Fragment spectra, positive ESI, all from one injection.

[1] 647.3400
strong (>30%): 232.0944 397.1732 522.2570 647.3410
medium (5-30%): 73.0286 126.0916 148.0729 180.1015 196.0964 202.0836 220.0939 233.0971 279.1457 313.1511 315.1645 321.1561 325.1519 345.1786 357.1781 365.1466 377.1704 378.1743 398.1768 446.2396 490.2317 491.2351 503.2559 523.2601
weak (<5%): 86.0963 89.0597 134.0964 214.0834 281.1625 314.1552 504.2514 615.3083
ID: Likely formula C34H48N4O7 ([M+Na]+, ion C34H48N4NaO7+). Estimated probability 0.81. It comes off at 194 s.
Fragment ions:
- 647.3410: C34H48N4NaO7+ precursor
- 446.2396: C25H33N3NaO3+
- 378.1743: C17H27N2NaO6+•
- 196.0964: C10H14NO3+
- 180.1015: C10H14NO2+
- 148.0729: C7H11NNaO+
- 134.0964: C9H12N+
- 126.0916: C7H12NO+
- 86.0963: C5H12N+
- 73.0286: C3H5O2+

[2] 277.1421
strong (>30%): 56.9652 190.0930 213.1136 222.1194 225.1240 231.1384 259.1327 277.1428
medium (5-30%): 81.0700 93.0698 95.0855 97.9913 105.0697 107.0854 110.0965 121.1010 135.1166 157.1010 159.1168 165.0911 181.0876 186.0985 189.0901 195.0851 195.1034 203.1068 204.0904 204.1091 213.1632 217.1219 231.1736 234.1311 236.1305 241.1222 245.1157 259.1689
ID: Ion formula C16H21O4+; adduct and structure open. It comes off at 202 s.

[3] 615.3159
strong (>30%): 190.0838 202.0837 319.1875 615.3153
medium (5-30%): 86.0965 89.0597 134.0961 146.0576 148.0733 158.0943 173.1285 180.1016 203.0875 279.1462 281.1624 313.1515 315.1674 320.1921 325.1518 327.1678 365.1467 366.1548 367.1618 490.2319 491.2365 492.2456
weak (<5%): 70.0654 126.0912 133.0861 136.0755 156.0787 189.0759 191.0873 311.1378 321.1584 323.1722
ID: [M+Na]+ of C33H44N4O6; best candidate, uncertain: Urobilinogen, CCC1=C(C)C(Cc2[nH]c(Cc3[nH]c(CC4NC(=O)C(C)=C4CC)c(C)c3CCC(=O)O)c(CCC(=O)O)c2C)NC1=O. Likely class: Tetrapyrroles and derivatives. Estimated probability 0.61. It comes off at 194 s.
Candidates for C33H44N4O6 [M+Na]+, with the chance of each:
- 61% Urobilinogen, CCC1=C(C)C(Cc2[nH]c(Cc3[nH]c(CC4NC(=O)C(C)=C4CC)c(C)c3CCC(=O)O)c(CCC(=O)O)c2C)NC1=O
- 4% CCC1=C(C)C(Cc2[nH]c(Cc3[nH]c(CC4NC(=O)C(CC)=C4C)c(C)c3CCC(=O)O)c(CCC(=O)O)c2C)NC1=O
- 35% something else
Fragment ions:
- 615.3153: C33H44N4NaO6+ precursor
- 491.2365: C32H31N2O3+
- 190.0838: C9H13NNaO2+
- 180.1016: C10H14NO2+
- 173.1285: C8H17N2O2+
- 158.0943: C9H13NNa+
- 156.0787: C9H11NNa+
- 148.0733: C7H11NNaO+
- 146.0576: C7H9NNaO+
- 134.0961: C9H12N+
- 86.0965: C5H12N+

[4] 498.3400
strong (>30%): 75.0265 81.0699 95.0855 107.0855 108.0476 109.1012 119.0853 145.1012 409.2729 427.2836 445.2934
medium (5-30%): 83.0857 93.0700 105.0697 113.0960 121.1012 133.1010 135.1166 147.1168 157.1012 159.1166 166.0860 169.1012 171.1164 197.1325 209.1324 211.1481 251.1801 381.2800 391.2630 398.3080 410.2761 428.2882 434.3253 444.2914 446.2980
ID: Tentative composition C27H48NO7+. A better scan would help confirm this. Estimated probability 0.79. It comes off at 201 s.
Fragment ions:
- 445.2934: C27H41O5+
- 434.3253: C26H44NO4+
- 427.2836: C27H39O4+
- 409.2729: C27H37O3+
- 398.3080: C26H40NO2+
- 381.2800: C26H37O2+
- 251.1801: C19H23+
- 211.1481: C16H19+
- 209.1324: C16H17+
- 197.1325: C15H17+
- 171.1164: C13H15+
- 169.1012: C13H13+
- 166.0860: C9H12NO2+
- 159.1166: C12H15+
- 157.1012: C12H13+
- 147.1168: C11H15+
- 145.1012: C11H13+
- 135.1166: C10H15+
- 119.0853: C9H11+
- 113.0960: C7H13O+
- 109.1012: C8H13+
- 107.0855: C8H11+
- 105.0697: C8H9+
- 95.0855: C7H11+
- 93.0700: C7H9+
- 83.0857: C6H11+
- 81.0699: C6H9+

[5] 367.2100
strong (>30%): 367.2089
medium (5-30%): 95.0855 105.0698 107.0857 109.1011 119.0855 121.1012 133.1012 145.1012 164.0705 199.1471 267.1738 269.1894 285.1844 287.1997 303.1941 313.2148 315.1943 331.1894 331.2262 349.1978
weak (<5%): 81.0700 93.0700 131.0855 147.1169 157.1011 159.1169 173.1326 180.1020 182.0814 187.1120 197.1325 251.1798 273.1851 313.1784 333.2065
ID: Likely formula C20H30O6 ([M+H]+, ion C20H31O6+). A better scan would help confirm this. Estimated probability 0.73. It comes off at 201 s.
Fragment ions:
- 367.2089: C20H31O6+ precursor
- 331.1894: C20H27O4+
- 313.1784: C20H25O3+
- 303.1941: C19H27O3+
- 287.1997: C19H27O2+
- 285.1844: C19H25O2+
- 273.1851: C18H25O2+
- 269.1894: C19H25O+
- 267.1738: C19H23O+
- 251.1798: C19H23+
- 199.1471: C15H19+
- 197.1325: C15H17+
- 187.1120: C13H15O+
- 173.1326: C13H17+
- 159.1169: C12H15+
- 157.1011: C12H13+
- 147.1169: C11H15+
- 145.1012: C11H13+
- 131.0855: C10H11+
- 119.0855: C9H11+
- 109.1011: C8H13+
- 107.0857: C8H11+
- 105.0698: C8H9+
- 95.0855: C7H11+
- 93.0700: C7H9+
- 81.0700: C6H9+

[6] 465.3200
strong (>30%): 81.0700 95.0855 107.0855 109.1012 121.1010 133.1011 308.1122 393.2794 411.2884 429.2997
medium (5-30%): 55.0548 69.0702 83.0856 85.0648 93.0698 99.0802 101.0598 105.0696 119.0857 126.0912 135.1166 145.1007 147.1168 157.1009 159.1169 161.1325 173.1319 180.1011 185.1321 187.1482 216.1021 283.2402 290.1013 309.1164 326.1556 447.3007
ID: Ion formula C27H45O6+; adduct and structure open. Estimated probability 1.00. It comes off at 196 s.
Candidates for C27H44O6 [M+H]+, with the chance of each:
- 11% Ecdysone, CC(C(O)CCC(C)(C)O)C1CCC2(O)C3=CC(=O)C4CC(O)C(O)CC4(C)C3CCC12C
- 4% 2-Deoxy-20-hydroxyecdysone, CC(C)(O)CCC(O)C(C)(O)C1CCC2(O)C3=CC(=O)C4CC(O)CCC4(C)C3CCC12C
- 85% something else
Fragment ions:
- 429.2997: C27H41O4+
- 411.2884: C27H39O3+
- 393.2794: C27H37O2+
- 283.2402: C21H31+
- 187.1482: C14H19+
- 185.1321: C14H17+
- 173.1319: C13H17+
- 161.1325: C12H17+
- 159.1169: C12H15+
- 157.1009: C12H13+
- 147.1168: C11H15+
- 145.1007: C11H13+
- 135.1166: C10H15+
- 119.0857: C9H11+
- 109.1012: C8H13+
- 107.0855: C8H11+
- 105.0696: C8H9+
- 101.0598: C5H9O2+
- 99.0802: C6H11O+
- 95.0855: C7H11+
- 93.0698: C7H9+
- 85.0648: C5H9O+
- 83.0856: C6H11+
- 81.0700: C6H9+
- 69.0702: C5H9+
- 55.0548: C4H7+

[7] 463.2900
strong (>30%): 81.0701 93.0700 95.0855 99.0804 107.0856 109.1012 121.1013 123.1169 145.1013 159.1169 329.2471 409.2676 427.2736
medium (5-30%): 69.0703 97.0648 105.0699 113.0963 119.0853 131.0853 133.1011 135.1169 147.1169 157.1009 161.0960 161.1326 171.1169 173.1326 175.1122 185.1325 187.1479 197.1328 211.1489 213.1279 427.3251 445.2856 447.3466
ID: Fragments with one fitting formula: 173.1326 C13H17+, 171.1169 C13H15+, 161.1326 C12H17+, 159.1169 C12H15+, 157.1009 C12H13+, 147.1169 C11H15+, 145.1013 C11H13+, 135.1169 C10H15+, 131.0853 C10H11+, 123.1169 C9H15+, 119.0853 C9H11+, 109.1012 C8H13+, 107.0856 C8H11+, 105.0699 C8H9+, 95.0855 C7H11+, 93.0700 C7H9+, 81.0701 C6H9+, 69.0703 C5H9+. Tentative formulas, best first: C23H43O9+ 0.37. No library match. It comes off at 202 s.

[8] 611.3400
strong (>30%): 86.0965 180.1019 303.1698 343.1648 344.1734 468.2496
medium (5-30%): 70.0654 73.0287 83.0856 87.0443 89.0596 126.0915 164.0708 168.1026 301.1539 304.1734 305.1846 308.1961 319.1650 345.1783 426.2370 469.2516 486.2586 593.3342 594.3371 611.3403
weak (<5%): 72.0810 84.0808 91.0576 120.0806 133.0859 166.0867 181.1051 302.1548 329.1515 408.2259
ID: Likely formula C33H46N4O7 ([M+H]+, ion C33H47N4O7+). Likely class: Tetrapyrroles and derivatives. Estimated probability 0.79. It comes off at 200 s.
Fragment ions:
- 611.3403: C33H47N4O7+ precursor
- 593.3342: C33H45N4O6+
- 486.2586: C26H36N3O6+
- 468.2496: C26H34N3O5+
- 426.2370: C24H32N3O4+
- 343.1648: C19H23N2O4+
- 319.1650: C17H23N2O4+
- 308.1961: C16H26N3O3+
- 305.1846: C17H25N2O3+
- 303.1698: C17H23N2O3+
- 301.1539: C17H21N2O3+
- 180.1019: C10H14NO2+
- 168.1026: C9H14NO2+
- 166.0867: C9H12NO2+
- 164.0708: C9H10NO2+
- 126.0915: C7H12NO+
- 120.0806: C8H10N+
- 87.0443: C4H7O2+
- 86.0965: C5H12N+
- 83.0856: C6H11+
- 73.0287: C3H5O2+
- 72.0810: C4H10N+
- 70.0654: C4H8N+

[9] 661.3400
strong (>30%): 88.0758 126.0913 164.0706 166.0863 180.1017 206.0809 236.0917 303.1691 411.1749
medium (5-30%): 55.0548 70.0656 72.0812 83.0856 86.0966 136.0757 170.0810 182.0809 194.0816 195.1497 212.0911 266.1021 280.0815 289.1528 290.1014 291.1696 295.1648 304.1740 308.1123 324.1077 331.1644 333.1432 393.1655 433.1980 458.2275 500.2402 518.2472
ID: Tentative composition C33H49N4O10+. Estimated probability 0.50. It comes off at 200 s.
Fragment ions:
- 518.2472: C26H36N3O8+
- 458.2275: C24H32N3O6+
- 433.1980: C22H29N2O7+
- 393.1655: C19H25N2O7+
- 333.1432: C17H21N2O5+
- 331.1644: C18H23N2O4+
- 324.1077: C15H18NO7+
- 308.1123: C15H18NO6+
- 303.1691: C17H23N2O3+
- 295.1648: C15H23N2O4+
- 291.1696: C16H23N2O3+
- 290.1014: C15H16NO5+
- 280.0815: C13H14NO6+
- 266.1021: C13H16NO5+
- 236.0917: C12H14NO4+
- 212.0911: C10H14NO4+
- 206.0809: C11H12NO3+
- 195.1497: C11H19N2O+
- 194.0816: C10H12NO3+
- 182.0809: C9H12NO3+
- 180.1017: C10H14NO2+
- 170.0810: C8H12NO3+
- 166.0863: C9H12NO2+
- 164.0706: C9H10NO2+
- 136.0757: C8H10NO+
- 126.0913: C7H12NO+
- 88.0758: C4H10NO+
- 86.0966: C5H12N+
- 83.0856: C6H11+
- 72.0812: C4H10N+
- 70.0656: C4H8N+
- 55.0548: C4H7+

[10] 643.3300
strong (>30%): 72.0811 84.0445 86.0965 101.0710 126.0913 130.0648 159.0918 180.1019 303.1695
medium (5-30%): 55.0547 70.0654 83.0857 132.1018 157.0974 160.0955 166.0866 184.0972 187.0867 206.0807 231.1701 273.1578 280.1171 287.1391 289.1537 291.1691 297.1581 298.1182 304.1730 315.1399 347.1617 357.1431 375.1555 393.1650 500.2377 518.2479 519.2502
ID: Likely formula C33H46N4O9 ([M+H]+, ion C33H47N4O9+). A better scan would help confirm this. Estimated probability 0.71. It comes off at 202 s.
Fragment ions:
- 518.2479: C26H36N3O8+
- 500.2377: C26H34N3O7+
- 393.1650: C19H25N2O7+
- 375.1555: C19H23N2O6+
- 303.1695: C17H23N2O3+
- 298.1182: C16H16N3O3+
- 297.1581: C18H21N2O2+
- 291.1691: C16H23N2O3+
- 289.1537: C16H21N2O3+
- 287.1391: C16H19N2O3+
- 280.1171: C14H18NO5+
- 231.1701: C11H23N2O3+
- 206.0807: C11H12NO3+
- 187.0867: C11H11N2O+
- 184.0972: C9H14NO3+
- 180.1019: C10H14NO2+
- 166.0866: C9H12NO2+
- 159.0918: C10H11N2+
- 157.0974: C7H13N2O2+
- 132.1018: C6H14NO2+
- 130.0648: C9H8N+
- 126.0913: C7H12NO+
- 101.0710: C4H9N2O+
- 86.0965: C5H12N+
- 84.0445: C4H6NO+
- 83.0857: C6H11+
- 72.0811: C4H10N+
- 70.0654: C4H8N+
- 55.0547: C4H7+

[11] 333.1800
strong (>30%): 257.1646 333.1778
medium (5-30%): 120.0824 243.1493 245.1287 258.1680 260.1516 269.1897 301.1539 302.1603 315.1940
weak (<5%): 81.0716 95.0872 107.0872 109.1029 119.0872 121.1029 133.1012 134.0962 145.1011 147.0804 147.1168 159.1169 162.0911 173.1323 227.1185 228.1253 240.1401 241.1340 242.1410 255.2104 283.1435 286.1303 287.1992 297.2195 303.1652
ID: Neutral losses: CH4O to 301.1539. Tentative formulas, best first: C18H25N2O4+ 0.24. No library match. It comes off at 200 s.

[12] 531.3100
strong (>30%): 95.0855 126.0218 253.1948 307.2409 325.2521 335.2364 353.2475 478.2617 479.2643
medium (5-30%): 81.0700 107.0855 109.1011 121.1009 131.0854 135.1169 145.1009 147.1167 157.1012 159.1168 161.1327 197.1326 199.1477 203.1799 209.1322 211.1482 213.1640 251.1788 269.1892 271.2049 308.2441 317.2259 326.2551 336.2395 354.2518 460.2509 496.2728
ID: [M+NH4]+ of C26H43NO7S; best candidate, uncertain: CC(C=CC(=O)NCCS(=O)(=O)O)C1CCC2C3C(O)C(O)C4CC(O)CCC4(C)C3CCC12C. Likely class: Steroids and steroid derivatives. Estimated probability 0.60. It comes off at 195 s.
Candidates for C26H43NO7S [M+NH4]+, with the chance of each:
- 60% CC(C=CC(=O)NCCS(=O)(=O)O)C1CCC2C3C(O)C(O)C4CC(O)CCC4(C)C3CCC12C
- 40% something else
Fragment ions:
- 496.2728: C26H42NO6S+
- 478.2617: C26H40NO5S+
- 460.2509: C26H38NO4S+
- 325.2521: C23H33O+
- 271.2049: C19H27O+
- 269.1892: C19H25O+
- 253.1948: C19H25+
- 213.1640: C16H21+
- 211.1482: C16H19+
- 203.1799: C15H23+
- 199.1477: C15H19+
- 197.1326: C15H17+
- 161.1327: C12H17+
- 159.1168: C12H15+
- 157.1012: C12H13+
- 147.1167: C11H15+
- 145.1009: C11H13+
- 135.1169: C10H15+
- 131.0854: C10H11+
- 126.0218: C2H8NO3S+
- 109.1011: C8H13+
- 107.0855: C8H11+
- 95.0855: C7H11+
- 81.0700: C6H9+

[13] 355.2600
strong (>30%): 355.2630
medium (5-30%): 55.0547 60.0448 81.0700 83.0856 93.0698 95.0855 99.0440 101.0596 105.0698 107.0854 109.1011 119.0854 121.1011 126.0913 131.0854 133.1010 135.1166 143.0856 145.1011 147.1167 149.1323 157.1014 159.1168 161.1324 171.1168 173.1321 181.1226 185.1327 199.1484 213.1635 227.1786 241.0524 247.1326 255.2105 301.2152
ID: Ion formula C24H35O2+; adduct and structure open. Likely class: Steroids and steroid derivatives. Estimated probability 0.91. It comes off at 195 s.
Fragment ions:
- 355.2630: C24H35O2+ precursor
- 301.2152: C20H29O2+
- 255.2105: C19H27+
- 227.1786: C17H23+
- 213.1635: C16H21+
- 199.1484: C15H19+
- 185.1327: C14H17+
- 181.1226: C11H17O2+
- 173.1321: C13H17+
- 171.1168: C13H15+
- 161.1324: C12H17+
- 159.1168: C12H15+
- 157.1014: C12H13+
- 149.1323: C11H17+
- 147.1167: C11H15+
- 145.1011: C11H13+
- 143.0856: C11H11+
- 135.1166: C10H15+
- 131.0854: C10H11+
- 119.0854: C9H11+
- 109.1011: C8H13+
- 107.0854: C8H11+
- 105.0698: C8H9+
- 101.0596: C5H9O2+
- 99.0440: C5H7O2+
- 95.0855: C7H11+
- 93.0698: C7H9+
- 83.0856: C6H11+
- 81.0700: C6H9+
- 55.0547: C4H7+

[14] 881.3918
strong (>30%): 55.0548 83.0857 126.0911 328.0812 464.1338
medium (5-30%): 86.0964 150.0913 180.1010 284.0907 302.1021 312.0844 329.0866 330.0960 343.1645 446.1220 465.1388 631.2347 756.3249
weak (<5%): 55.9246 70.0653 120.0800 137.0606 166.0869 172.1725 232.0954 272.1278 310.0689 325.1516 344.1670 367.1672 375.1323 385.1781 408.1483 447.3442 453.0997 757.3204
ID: Tentative composition C48H57N4O12+. This ion alone may not settle the call. Estimated probability 0.51. It comes off at 200 s.
Fragment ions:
- 756.3249: C45H46N3O8+
- 631.2347: C39H35O8+
- 464.1338: C25H22NO8+
- 343.1645: C19H23N2O4+
- 330.0960: C17H16NO6+
- 328.0812: C17H14NO6+
- 302.1021: C16H16NO5+
- 284.0907: C16H14NO4+
- 272.1278: C16H18NO3+
- 180.1010: C10H14NO2+
- 150.0913: C9H12NO+
- 126.0911: C7H12NO+
- 86.0964: C5H12N+
- 83.0857: C6H11+
- 70.0653: C4H8N+
- 55.0548: C4H7+

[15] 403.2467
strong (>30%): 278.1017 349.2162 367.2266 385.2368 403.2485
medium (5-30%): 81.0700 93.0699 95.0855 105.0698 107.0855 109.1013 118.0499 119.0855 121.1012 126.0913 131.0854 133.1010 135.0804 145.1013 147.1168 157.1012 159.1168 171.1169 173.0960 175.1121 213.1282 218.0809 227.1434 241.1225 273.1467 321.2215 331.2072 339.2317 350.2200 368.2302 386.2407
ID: Likely formula C24H34O5 ([M+H]+, ion C24H35O5+). Estimated probability 0.82. It comes off at 200 s.
Candidates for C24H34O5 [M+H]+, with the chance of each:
- 8% CC(CCC(=O)O)C1CCC2C3CC(=O)C4CC(=O)CCC4(C)C3CC(=O)C12C
- 3% 3,12,15-Trioxo-5beta-cholan-24-oic Acid, CC(CCC(=O)O)C1CC(=O)C2C3CCC4CC(=O)CCC4(C)C3CC(=O)C12C
- 89% something else
Fragment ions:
- 403.2485: C24H35O5+ precursor
- 385.2368: C24H33O4+
- 367.2266: C24H31O3+
- 349.2162: C24H29O2+
- 339.2317: C23H31O2+
- 331.2072: C24H27O+
- 321.2215: C23H29O+
- 273.1467: C17H21O3+
- 241.1225: C16H17O2+
- 227.1434: C16H19O+
- 213.1282: C15H17O+
- 175.1121: C12H15O+
- 173.0960: C12H13O+
- 171.1169: C13H15+
- 159.1168: C12H15+
- 157.1012: C12H13+
- 147.1168: C11H15+
- 145.1013: C11H13+
- 135.0804: C9H11O+
- 131.0854: C10H11+
- 119.0855: C9H11+
- 109.1013: C8H13+
- 107.0855: C8H11+
- 105.0698: C8H9+
- 95.0855: C7H11+
- 93.0699: C7H9+
- 81.0700: C6H9+

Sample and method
Source: Rattus norvegicus
Acquired on: Q Exactive
Material: feces
Dataset: ONR RatStudy
Tags: Sleep Deprivation
